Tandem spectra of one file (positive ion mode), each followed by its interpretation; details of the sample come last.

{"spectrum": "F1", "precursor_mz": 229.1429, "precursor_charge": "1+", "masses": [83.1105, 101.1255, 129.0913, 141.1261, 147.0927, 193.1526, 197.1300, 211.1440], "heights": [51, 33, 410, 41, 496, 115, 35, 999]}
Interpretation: Tentative composition C12H21O4+. This scan alone may not settle the call. Much of the strong signal is not assigned to this ion. Eluted at 0.3 min.

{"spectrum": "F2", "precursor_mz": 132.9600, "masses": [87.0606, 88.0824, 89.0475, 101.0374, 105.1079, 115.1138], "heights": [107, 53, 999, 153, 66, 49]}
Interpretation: Reads as inorganic or metal-containing ion. This scan alone may not settle the call. Estimated probability 0.78. Eluted at 0.3 min.

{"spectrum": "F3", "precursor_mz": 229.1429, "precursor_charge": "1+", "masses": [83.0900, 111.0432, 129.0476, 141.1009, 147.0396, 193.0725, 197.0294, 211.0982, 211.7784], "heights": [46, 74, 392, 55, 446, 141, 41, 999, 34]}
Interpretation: Tentative composition C12H21O4+. This scan alone may not settle the call. Much of the strong signal is not assigned to this ion. Eluted at 0.2 min.

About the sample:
Species: Homo sapiens
MS platform: LTQ Orbitrap Velos (Thermo Scientific)
Study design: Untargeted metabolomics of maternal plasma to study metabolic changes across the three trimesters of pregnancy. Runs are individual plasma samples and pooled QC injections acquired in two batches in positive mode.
This injection: material: maternal plasma
Project: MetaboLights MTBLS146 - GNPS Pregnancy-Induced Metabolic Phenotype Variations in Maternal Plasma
Keywords: Homo sapiens
